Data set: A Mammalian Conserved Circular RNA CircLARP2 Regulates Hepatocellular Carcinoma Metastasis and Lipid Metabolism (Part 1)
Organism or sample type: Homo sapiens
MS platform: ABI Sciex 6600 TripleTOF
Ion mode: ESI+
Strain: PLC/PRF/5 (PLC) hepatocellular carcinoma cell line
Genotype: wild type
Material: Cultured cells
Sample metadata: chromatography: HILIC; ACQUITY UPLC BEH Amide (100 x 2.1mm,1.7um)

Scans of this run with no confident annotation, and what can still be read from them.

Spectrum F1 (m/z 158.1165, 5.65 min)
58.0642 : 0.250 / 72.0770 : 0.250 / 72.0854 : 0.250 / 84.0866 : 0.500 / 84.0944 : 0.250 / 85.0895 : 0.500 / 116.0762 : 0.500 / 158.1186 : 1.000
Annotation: Ion formula probably C8H16NO2+. This scan alone may not settle the call.

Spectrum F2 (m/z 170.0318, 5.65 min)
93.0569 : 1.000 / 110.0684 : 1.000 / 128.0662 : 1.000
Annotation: Ion formula C4H9KN3O2+; adduct and structure open. This ion alone may not settle the call.

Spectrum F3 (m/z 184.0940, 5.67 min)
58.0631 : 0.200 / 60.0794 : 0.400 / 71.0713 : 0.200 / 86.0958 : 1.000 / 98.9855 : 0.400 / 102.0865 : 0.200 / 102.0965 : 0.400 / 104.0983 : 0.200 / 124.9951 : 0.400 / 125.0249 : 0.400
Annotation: Ion formula C7H15NNaO3+; adduct and structure open. This ion alone may not settle the call.

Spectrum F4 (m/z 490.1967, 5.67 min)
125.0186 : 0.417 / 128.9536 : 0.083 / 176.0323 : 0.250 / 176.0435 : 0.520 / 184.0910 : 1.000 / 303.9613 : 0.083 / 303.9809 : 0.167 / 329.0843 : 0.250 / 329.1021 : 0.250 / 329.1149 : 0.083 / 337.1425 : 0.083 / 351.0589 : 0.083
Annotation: Candidate ion formulas, none certain: C27H28N3O6+, score 0.09. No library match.

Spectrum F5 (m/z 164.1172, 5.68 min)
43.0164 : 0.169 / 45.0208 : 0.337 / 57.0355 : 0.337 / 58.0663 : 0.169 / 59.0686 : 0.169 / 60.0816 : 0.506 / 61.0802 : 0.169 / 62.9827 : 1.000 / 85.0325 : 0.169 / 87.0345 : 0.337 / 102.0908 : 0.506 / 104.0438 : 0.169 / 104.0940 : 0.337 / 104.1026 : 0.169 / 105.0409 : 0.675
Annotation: Small ions: 60.0816 C3H10N+, 58.0663 C3H8N+. No formula scored well. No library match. The spectrum may be mixed.

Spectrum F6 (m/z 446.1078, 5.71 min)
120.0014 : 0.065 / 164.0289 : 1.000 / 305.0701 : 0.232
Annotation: Candidate ion formulas, none certain: C18H24NO10S+, score 0.13. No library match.

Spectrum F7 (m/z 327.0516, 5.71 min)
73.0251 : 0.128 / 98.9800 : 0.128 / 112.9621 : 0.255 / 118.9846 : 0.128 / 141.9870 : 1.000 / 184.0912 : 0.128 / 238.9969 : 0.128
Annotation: Reads as inorganic or metal-containing ion.

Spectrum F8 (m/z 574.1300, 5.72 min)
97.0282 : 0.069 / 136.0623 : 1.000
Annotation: Likely formula C19H24N7O12P ([M+H]+, ion C19H25N7O12P+).
Ranked candidates for C19H24N7O12P [M+H]+: 0.25 Nc1ncnc2c1ncn2C1OC(CO)C(OP(=O)(O)OCC2OC(n3ccc(=O)[nH]c3=O)C(O)C2O)C1O | 0.17 Uridylyladenosine, Nc1ncnc2c1ncn2C1OC(COP(=O)(O)OC2C(CO)OC(n3ccc(=O)[nH]c3=O)C2O)C(O)C1O | 0.58 something else
Assigned peaks: 97.0282: C5H5O2+

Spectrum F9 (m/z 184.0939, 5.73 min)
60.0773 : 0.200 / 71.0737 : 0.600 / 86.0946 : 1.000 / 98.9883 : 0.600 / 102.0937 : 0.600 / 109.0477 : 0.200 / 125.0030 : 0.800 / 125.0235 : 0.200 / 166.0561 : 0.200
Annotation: Ion formula C7H15NNaO3+; adduct and structure open. This ion alone may not settle the call. Much of the strong signal is not assigned to this ion.

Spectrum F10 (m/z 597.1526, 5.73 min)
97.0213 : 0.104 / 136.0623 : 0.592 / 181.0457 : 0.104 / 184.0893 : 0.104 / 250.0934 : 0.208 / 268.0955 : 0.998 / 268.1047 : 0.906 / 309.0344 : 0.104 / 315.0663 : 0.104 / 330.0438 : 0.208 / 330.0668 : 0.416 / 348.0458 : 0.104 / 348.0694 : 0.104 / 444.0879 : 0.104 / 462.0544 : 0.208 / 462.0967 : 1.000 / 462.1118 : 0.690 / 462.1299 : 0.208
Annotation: Likely formula C20H25N10O10P ([M+H]+, ion C20H26N10O10P+). This scan alone may not settle the call.
Ranked candidates for C20H25N10O10P [M+H]+: 0.42 Nc1ncnc2c1ncn2C1OC(COP(=O)(O)OC2C(CO)OC(n3cnc4c(N)ncnc43)C2O)C(O)C1O | 0.16 Nc1ncnc2c1ncn2C1OC(COP(=O)(O)OC2C(O)C(CO)OC2n2cnc3c(N)ncnc32)C(O)C1O | 0.03 Nc1ncnc2c1ncn2C1OC(COP(=O)(O)OCC2OC(n3cnc4c(N)ncnc43)C(O)C2O)C(O)C1O | 0.03 Nc1ncnc2c1ncn2C1OC(CO)C(OP(=O)(O)OC2C(CO)OC(n3cnc4c(N)ncnc43)C2O)C1O | 0.36 something else

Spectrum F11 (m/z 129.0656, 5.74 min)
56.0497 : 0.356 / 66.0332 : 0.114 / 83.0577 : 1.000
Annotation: Ion formula C5H9N2O2+; adduct and structure open. This scan alone may not settle the call.

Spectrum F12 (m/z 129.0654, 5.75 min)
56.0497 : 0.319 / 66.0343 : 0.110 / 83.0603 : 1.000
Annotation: [M+H]+ of C5H8N2O2; best candidate, uncertain: 2-Amino-4-cyanobutanoic acid, N#CCCC(N)C(=O)O.
Ranked candidates for C5H8N2O2 [M+H]+: 0.68 2-Amino-4-cyanobutanoic acid, N#CCCC(N)C(=O)O | 0.07 1,2,3,4-tetrahydropyridazine-3-carboxylic acid, O=C(O)C1CC=CNN1 | 0.07 1,2,3,6-tetrahydropyrazine-2-carboxylic acid, O=C(O)C1CN=CCN1 | 0.18 something else
Assigned peaks: 56.0497: C3H6N+ (loss of C2H3NO2) | 66.0343: C4H4N+ (loss of CH5NO2) | 83.0603: C4H7N2+ (loss of CH2O2)

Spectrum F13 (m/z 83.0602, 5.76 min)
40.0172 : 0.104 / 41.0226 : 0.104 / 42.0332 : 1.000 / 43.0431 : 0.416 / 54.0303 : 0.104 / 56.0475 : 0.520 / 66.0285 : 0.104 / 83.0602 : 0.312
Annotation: Ion formula C4H7N2+; adduct and structure open. This scan alone may not settle the call.

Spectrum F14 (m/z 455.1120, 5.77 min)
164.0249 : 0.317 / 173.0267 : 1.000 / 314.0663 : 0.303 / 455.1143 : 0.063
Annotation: Candidate ion formulas, none certain: C19H23N2O9S+, score 0.20. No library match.

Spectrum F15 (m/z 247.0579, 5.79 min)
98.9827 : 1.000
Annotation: Likely glycero-3-phospho-(1'-glycerol), O=P(O)(OCC(O)CO)OCC(O)CO (C6H15O8P, [M+H]+).
Ranked candidates for C6H15O8P [M+H]+: 0.70 glycero-3-phospho-(1'-glycerol), O=P(O)(OCC(O)CO)OCC(O)CO | 0.04 O=P(O)(OCC(O)CO)OC(CO)CO | 0.26 something else
Assigned peaks: 98.9827: H4O4P+
